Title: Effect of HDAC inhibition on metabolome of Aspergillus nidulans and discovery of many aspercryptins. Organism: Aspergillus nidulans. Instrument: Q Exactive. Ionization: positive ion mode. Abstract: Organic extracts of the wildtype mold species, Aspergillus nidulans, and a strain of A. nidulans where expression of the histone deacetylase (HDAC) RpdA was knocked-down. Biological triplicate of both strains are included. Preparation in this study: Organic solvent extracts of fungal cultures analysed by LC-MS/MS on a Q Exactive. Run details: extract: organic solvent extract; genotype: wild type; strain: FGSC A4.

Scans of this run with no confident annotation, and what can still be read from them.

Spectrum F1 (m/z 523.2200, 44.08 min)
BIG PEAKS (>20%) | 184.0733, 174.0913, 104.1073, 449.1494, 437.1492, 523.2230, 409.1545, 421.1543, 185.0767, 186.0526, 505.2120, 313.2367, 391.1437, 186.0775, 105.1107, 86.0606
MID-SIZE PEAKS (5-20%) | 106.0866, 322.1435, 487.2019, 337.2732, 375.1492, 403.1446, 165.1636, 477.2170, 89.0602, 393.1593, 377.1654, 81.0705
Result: Neutral losses: H2O to 505.2120, CH2O2 to 477.2170. Low-mass fragments fit 106.0866 C4H12NO2+, 104.1073 C5H14NO+, 89.0602 C4H9O2+, 86.0606 C4H8NO+, 81.0705 C6H9+. No confident formula. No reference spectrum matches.

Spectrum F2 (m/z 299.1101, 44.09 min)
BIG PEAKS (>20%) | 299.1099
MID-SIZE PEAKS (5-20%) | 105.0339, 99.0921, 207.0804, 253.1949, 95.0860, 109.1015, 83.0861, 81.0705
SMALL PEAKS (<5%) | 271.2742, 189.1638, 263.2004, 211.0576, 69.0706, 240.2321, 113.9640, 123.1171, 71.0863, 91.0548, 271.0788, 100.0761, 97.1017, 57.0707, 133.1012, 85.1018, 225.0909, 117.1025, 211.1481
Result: Ion formula probably C12H20NaO7+. This spectrum alone may not be enough to confirm it.

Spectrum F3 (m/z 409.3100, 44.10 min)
BIG PEAKS (>20%) | 89.0602, 149.1324 [C11H17+], 133.0859, 254.0631, 391.2992 [C28H39O+ loss of H2O], 409.3093 [C28H41O2+ precursor], 71.0862 [C5H11+], 199.1691 [C12H23O2+], 147.1167 [C11H15+], 191.1429 [C13H19O+]
MID-SIZE PEAKS (5-20%) | 85.1017 [C6H13+], 217.1586 [C15H21O+ loss of C13H20O], 219.1742 [C15H23O+ loss of C13H18O], 163.1480 [C12H19+], 81.0704 [C6H9+], 111.0807 [C7H11O+], 165.1638 [C12H21+], 161.1324 [C12H17+], 107.0858 [C8H11+], 367.2015, 177.1121, 109.1014 [C8H13+], 173.1324 [C13H17+], 59.0499 [C3H7O+], 241.1585 [C17H21O+ loss of C11H20O], 93.0703 [C7H9+], 285.1845, 133.1011 [C10H13+]
Result: Likely formula C28H40O2 ([M+H]+, ion C28H41O2+). Confidence 0.83.

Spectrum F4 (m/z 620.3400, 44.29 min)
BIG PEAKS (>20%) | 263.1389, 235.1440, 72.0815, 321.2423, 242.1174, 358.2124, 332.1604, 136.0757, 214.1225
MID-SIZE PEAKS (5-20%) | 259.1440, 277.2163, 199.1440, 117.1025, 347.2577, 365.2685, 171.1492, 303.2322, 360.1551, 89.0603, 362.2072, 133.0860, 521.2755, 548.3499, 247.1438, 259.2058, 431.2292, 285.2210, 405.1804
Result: Low-mass fragments fit 136.0757 C8H10NO+, 133.0860 C6H13O3+, 117.1025 C5H13N2O+, 89.0603 C4H9O2+, 72.0815 C4H10N+. No confident formula. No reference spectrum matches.

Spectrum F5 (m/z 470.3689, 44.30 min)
BIG PEAKS (>20%) | 89.0603 [C4H9O2+], 133.0860 [C6H13O3+], 299.2580, 177.1122 [C8H17O4+], 71.0863 [C5H11+]
MID-SIZE PEAKS (5-20%) | 85.1018 [C6H13+], 327.2013 [C14H31O8+ loss of C9H21N], 215.2006 [C13H27O2+], 453.3411, 127.1483 [C9H19+], 410.0083, 171.1743 [C11H23O+], 259.2270, 117.0913 [C6H13O2+]
SMALL PEAKS (<5%) | 57.0707 [C4H9+], 369.3555, 73.0655 [C4H9O+], 414.0030, 283.1753 [C12H27O7+ loss of C11H25NO]
Result: Tentatively CCCCCCCCCOCCOCCOCCOCCOCCOCCOCCO (C23H48O8, [M+NH4]+). Class: Organooxygen compounds. Confidence 0.59.
Candidates for C23H48O8 [M+NH4]+, with the chance of each: CCCCCCCCCOCCOCCOCCOCCOCCOCCOCCO 0.59; something else 0.41

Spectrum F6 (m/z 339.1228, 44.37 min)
BIG PEAKS (>20%) | 219.0804 [C16H11O+ loss of C4H8O4], 265.0858 [C17H13O3+ loss of C3H6O2], 203.0855 [C16H11+ loss of C4H8O5], 89.0603, 187.0390 [C11H7O3+ loss of C9H12O2], 195.1228, 133.0860, 231.0805 [C17H11O+ loss of C3H8O4], 321.2635, 247.0754 [C17H11O2+ loss of C3H8O3]
MID-SIZE PEAKS (5-20%) | 283.0600 [C16H11O5+ loss of C4H8], 71.0863 [C5H11+], 85.1018, 321.2424, 311.0550, 191.0855 [C15H11+ loss of C5H8O5], 303.2319, 115.0546 [C9H7+], 177.1122, 237.0910 [C16H13O2+ loss of C4H6O3], 193.1013 [C15H13+ loss of C5H6O5], 299.1099, 322.2668, 205.1012 [C16H13+ loss of C4H6O5], 221.0960 [C16H13O+ loss of C4H6O4], 311.0913 [C18H15O5+ loss of C2H4], 143.0493 [C10H7O+ loss of C10H12O4], 151.0964
Result: [M+H]+ of C20H18O5; a weak lead is ethyl 2-benzyl-4-hydroxy-5-oxo-3-phenylfuran-2-carboxylate, CCOC(=O)C1(Cc2ccccc2)OC(=O)C(O)=C1c1ccccc1 or something close to it. Confidence 0.50.
Candidates for C20H18O5 [M+H]+, with the chance of each: ethyl 2-benzyl-4-hydroxy-5-oxo-3-phenylfuran-2-carboxylate, CCOC(=O)C1(Cc2ccccc2)OC(=O)C(O)=C1c1ccccc1 0.31; something else 0.69

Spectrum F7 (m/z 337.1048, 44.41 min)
BIG PEAKS (>20%) | 337.1045 [C18H18NaO5+ precursor]
MID-SIZE PEAKS (5-20%) | 59.0612
SMALL PEAKS (<5%) | 89.0602, 319.2264, 95.0860 [C7H11+], 81.0705 [C6H9+], 151.0965, 301.2165, 60.0816, 109.1015 [C8H13+], 69.0706 [C5H9+], 83.0862 [C6H11+], 121.1014 [C9H13+], 123.1172, 245.1174 [C15H17O3+ loss of C3HNaO2], 107.0858 [C8H11+], 133.0862, 272.0941, 97.1015 [C7H13+], 278.1668, 263.2367, 175.1482, 67.0550 [C5H7+], 173.1326, 133.1012 [C10H13+], 161.1326, 71.0862 [C5H11+], 319.0966
Result: Ion formula probably C18H18NaO5+. This spectrum alone may not be enough to confirm it. Confidence 0.65.

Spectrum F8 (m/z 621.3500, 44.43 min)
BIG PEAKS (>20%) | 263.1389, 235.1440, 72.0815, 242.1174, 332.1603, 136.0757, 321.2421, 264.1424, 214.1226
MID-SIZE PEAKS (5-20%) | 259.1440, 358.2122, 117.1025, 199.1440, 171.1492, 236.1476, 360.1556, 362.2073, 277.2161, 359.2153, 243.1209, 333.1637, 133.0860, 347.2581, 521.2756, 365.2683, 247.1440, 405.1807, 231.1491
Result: Low-mass fragments fit 136.0757 C8H10NO+, 133.0860 C6H13O3+, 117.1025 C5H13N2O+, 72.0815 C4H10N+. No confident formula. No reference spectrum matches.

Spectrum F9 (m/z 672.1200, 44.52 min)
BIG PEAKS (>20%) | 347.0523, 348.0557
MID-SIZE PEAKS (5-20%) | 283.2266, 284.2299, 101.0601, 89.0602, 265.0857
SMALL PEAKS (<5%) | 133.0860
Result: Low-mass fragments fit 101.0601 C5H9O2+, 89.0602 C4H9O2+. No confident formula. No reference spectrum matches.

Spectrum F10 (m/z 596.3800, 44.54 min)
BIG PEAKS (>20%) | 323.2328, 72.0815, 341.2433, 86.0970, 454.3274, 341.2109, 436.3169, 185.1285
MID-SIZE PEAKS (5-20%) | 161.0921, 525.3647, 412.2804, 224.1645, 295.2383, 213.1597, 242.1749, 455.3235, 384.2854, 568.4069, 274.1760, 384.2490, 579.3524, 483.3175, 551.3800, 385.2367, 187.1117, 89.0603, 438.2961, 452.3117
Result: Low-mass fragments fit 161.0921 C6H13N2O3+, 89.0603 C4H9O2+, 86.0970 C5H12N+, 72.0815 C4H10N+. Candidate ion formulas, none certain: C33H50N5O5+ 0.16. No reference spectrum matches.

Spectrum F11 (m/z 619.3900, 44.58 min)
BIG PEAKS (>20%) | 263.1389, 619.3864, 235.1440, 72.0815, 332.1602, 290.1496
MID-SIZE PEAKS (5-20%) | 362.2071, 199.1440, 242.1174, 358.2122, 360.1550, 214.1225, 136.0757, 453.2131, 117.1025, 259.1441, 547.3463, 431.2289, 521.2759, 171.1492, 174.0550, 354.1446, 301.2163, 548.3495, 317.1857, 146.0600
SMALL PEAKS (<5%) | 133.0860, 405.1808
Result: Low-mass fragments fit 136.0757 C8H10NO+, 117.1025 C5H13N2O+, 72.0815 C4H10N+. No confident formula. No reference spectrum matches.

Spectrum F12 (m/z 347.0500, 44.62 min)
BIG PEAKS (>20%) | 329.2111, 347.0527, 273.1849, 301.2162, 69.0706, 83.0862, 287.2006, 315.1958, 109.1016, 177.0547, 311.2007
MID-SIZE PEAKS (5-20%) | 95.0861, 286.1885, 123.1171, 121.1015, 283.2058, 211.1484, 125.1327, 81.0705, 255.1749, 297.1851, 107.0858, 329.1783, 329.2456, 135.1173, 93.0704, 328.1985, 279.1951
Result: Low-mass fragments fit 135.1173 C10H15+, 125.1327 C9H17+, 123.1171 C9H15+, 121.1015 C9H13+, 109.1016 C8H13+, 107.0858 C8H11+, 95.0861 C7H11+, 93.0704 C7H9+, 83.0862 C6H11+, 81.0705 C6H9+, 69.0706 C5H9+. No confident formula. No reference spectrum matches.

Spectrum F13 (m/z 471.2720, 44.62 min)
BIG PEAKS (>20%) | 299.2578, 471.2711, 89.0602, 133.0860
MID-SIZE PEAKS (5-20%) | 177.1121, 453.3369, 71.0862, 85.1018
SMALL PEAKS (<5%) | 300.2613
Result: Candidate ion formulas, none certain: C21H44O9P+ 0.80; C26H40NaO6+ 0.12. The first would be C21H43O9P as [M+H]+. If C21H44O9P+: main product ions: 299.2578 C18H35O3+, 177.1121 C8H17O4+, 133.0860 C6H13O3+, 89.0602 C4H9O2+, 85.1018 C6H13+, 71.0862 C5H11+. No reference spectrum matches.

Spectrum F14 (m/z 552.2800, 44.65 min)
BIG PEAKS (>20%) | 341.2110, 263.1389 [C14H19N2O3+], 235.1441 [C13H19N2O2+], 535.3267, 72.0815 [C4H10N+], 290.1497 [C15H20N3O3+], 187.1117 [C13H15O+]
MID-SIZE PEAKS (5-20%) | 133.0860, 453.2130 [C24H29N4O5+ loss of C5H9NO], 323.2581, 199.1441 [C10H19N2O2+], 136.0757 [C8H10NO+], 174.0550 [C10H8NO2+], 385.2374, 89.0603, 171.1492 [C9H19N2O+], 354.1446 [C19H20N3O4+ loss of C10H18N2O2], 146.0600 [C9H8NO+], 117.1025 [C5H13N2O+], 429.2632, 362.2070, 269.2111 [C16H29O3+], 332.1603 [C17H22N3O4+], 163.0866 [C9H11N2O+], 297.2429
SMALL PEAKS (<5%) | 341.2675, 337.1183 [C19H17N2O4+]
Result: Likely formula C29H37N5O6 ([M+H]+, ion C29H38N5O6+). Class: Carboxylic acids and derivatives. Confidence 0.81.

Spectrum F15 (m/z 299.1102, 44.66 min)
BIG PEAKS (>20%) | 299.1099 [C12H20NaO7+ precursor]
MID-SIZE PEAKS (5-20%) | 253.1950, 95.0860 [C7H11+], 263.2003, 81.0705 [C6H9+], 83.0861 [C6H11+], 109.1015 [C8H13+ loss of C4H7NaO7]
SMALL PEAKS (<5%) | 97.1016 [C7H13+], 211.0577 [C8H12NaO5+ loss of C4H8O2], 71.0863 [C5H11+], 211.1481, 123.1170 [C9H15+ loss of C3H5NaO7], 69.0706 [C5H9+], 111.1171 [C8H15+ loss of C4H5NaO7], 85.1017 [C6H13+], 57.0707 [C4H9+], 281.1566, 271.0787 [C10H16NaO7+ loss of C2H4], 113.9640, 245.2264, 105.0338 [C7H5O+ loss of C5H15NaO6], 235.2055, 243.2320, 137.1326 [C10H17+ loss of C2H3NaO7], 281.1899, 219.1744, 239.1792, 155.1430
Result: Ion formula probably C12H20NaO7+. This ion alone may not settle the call. Confidence 0.64.
